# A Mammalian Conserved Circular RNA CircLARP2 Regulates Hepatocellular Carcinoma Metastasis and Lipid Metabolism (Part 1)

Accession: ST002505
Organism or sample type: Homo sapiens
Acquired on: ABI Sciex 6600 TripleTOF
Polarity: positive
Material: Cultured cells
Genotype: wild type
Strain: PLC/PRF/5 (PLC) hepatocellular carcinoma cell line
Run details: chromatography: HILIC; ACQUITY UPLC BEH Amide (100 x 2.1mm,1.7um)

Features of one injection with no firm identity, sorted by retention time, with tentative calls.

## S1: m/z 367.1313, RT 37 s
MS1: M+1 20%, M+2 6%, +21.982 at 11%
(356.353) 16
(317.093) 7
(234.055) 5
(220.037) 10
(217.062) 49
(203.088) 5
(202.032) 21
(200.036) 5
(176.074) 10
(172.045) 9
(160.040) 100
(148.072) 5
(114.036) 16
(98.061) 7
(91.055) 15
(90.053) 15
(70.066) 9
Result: Assigned ions: 202.032 C11H8NOS+, 160.040 C9H6NO2+. [M+H]+ of C17H22N2O5S; a weak lead is COC(=O)C(NC(=O)Cc1ccccc1)C1NC(C(=O)O)C(C)(C)S1 or something close to it.
Candidates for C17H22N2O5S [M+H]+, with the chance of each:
- 34% COC(=O)C(NC(=O)Cc1ccccc1)C1NC(C(=O)O)C(C)(C)S1
- 66% something else

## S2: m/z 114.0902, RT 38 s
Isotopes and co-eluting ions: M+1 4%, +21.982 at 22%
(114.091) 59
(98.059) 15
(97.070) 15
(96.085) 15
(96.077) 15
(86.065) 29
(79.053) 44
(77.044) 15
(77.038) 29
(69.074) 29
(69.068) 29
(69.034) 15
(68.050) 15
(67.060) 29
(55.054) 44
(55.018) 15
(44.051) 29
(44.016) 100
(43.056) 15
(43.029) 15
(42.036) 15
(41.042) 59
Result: Precursor loses H2O + NH3 to 79.053, CH3NO to 69.068. Ion formula C6H12NO+; adduct and structure open. A better scan would help confirm this. Some main peaks are unassigned, so the spectrum may be mixed.

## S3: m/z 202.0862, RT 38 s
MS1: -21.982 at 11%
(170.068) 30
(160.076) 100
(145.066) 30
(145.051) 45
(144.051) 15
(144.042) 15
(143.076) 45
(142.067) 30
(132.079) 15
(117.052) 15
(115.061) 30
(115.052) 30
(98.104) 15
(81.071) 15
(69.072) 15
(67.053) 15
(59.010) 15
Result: Precursor loses C2H2O to 160.076. Ion formula C12H12NO2+; adduct and structure open. A better scan would help confirm this. Some main peaks are unassigned, so the spectrum may be mixed.

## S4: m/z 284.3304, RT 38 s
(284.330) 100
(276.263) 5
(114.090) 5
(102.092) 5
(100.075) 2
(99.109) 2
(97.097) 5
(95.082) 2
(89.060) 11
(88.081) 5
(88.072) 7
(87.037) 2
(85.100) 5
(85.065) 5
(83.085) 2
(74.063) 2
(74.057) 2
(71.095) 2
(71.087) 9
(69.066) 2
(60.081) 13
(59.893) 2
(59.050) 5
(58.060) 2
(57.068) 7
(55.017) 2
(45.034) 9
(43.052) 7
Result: Fragment formulas: 71.087 C5H11+, 60.081 C3H10N+, 57.068 C4H9+. Tentative composition C19H42N+.

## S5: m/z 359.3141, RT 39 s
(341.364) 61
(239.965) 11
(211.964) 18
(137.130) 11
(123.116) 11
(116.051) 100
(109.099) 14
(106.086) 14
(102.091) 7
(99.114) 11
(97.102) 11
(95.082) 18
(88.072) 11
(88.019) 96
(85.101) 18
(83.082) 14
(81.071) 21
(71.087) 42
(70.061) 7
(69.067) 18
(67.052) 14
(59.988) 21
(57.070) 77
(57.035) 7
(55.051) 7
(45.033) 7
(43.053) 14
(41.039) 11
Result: Ion formula C21H43O4+; adduct and structure open. The spectrum may be mixed.

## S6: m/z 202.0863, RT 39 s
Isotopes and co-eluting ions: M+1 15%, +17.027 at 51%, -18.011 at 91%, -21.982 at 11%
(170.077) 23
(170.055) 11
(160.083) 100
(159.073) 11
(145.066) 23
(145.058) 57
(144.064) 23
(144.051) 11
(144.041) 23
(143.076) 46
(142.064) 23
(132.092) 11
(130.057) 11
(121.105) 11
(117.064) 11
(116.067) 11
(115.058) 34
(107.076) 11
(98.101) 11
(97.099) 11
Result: Precursor loses C2H4O2 to 142.064. Ion formula C12H12NO2+; adduct and structure open. A better scan would help confirm this. Some main peaks are unassigned, so the spectrum may be mixed.

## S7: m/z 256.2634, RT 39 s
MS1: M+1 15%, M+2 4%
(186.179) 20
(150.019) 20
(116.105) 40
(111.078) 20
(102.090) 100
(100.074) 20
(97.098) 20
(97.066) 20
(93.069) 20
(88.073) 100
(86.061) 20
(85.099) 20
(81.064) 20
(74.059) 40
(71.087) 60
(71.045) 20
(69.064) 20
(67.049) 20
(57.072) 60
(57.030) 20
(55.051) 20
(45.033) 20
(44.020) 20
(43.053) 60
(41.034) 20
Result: Fragments with one fitting formula: 74.059 C3H8NO+, 71.087 C5H11+, 43.053 C3H7+.

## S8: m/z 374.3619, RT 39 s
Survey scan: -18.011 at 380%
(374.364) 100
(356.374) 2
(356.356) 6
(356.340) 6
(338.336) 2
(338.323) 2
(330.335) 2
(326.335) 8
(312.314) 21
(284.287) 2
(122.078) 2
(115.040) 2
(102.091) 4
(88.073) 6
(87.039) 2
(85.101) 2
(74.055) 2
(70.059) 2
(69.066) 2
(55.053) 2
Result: Ion formula C22H48NO3+; adduct and structure open. Another ion of the same compound would help confirm this.

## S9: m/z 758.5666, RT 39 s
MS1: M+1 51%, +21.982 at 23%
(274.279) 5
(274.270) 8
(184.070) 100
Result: Ion formula C42H81NO8P+; adduct and structure open.

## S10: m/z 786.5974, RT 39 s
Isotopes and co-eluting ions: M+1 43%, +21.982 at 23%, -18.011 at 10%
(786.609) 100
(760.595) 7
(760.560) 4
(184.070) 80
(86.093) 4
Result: Ion formula C44H85NO8P+; adduct and structure open. A better scan would help confirm this.

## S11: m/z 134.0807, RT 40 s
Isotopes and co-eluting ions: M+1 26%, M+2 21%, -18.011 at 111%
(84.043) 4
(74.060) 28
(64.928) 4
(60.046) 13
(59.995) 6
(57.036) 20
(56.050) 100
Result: Precursor loses C2H4O2 to 74.060. Fragments with one fitting formula: 74.060 C3H8NO+, 56.050 C3H6N+.

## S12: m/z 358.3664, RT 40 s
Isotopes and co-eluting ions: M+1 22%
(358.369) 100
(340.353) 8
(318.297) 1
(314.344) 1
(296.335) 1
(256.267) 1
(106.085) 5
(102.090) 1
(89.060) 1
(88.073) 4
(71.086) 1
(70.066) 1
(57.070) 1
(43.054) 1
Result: Tentative composition C22H48NO2+. A better scan would help confirm this.

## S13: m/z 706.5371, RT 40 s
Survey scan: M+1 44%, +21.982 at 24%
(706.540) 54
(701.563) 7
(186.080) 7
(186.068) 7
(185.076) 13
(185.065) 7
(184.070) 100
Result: Tentative composition C38H77NO8P+. A better scan would help confirm this.

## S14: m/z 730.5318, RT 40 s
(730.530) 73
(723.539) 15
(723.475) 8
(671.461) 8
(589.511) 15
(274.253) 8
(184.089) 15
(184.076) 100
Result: Tentative composition C40H77NO8P+. The spectrum may be mixed.

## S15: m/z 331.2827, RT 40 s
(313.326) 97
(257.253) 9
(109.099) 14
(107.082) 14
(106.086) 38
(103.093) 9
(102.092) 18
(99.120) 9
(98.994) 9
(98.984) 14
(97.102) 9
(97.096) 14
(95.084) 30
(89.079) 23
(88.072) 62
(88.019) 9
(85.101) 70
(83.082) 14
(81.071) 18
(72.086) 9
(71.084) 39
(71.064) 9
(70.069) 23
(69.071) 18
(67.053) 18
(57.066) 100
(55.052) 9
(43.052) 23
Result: Tentative composition C19H39O4+. The spectrum may be mixed.

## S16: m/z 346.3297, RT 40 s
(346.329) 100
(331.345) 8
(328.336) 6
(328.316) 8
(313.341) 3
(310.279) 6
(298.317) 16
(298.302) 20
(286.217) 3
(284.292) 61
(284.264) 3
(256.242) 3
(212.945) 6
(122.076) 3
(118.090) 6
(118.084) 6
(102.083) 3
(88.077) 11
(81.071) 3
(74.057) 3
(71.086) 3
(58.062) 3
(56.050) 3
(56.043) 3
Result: Tentative composition C20H44NO3+. A better scan would help confirm this.

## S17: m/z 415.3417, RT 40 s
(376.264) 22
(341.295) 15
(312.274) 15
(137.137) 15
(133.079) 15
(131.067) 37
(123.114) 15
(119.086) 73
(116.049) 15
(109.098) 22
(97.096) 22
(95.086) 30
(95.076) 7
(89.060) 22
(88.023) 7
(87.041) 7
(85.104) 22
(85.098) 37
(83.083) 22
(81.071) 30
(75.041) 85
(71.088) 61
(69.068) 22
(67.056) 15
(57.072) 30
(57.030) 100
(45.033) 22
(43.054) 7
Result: Tentative composition C24H47O5+. The call may need more than this one scan. Some main peaks are unassigned, so the spectrum may be mixed.

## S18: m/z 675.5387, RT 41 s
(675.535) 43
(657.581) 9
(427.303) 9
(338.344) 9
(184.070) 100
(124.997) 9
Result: Ion formula C37H76N2O6P+; adduct and structure open.

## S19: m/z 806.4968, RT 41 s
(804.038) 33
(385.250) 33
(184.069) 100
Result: Tentative composition C44H73NO10P+.
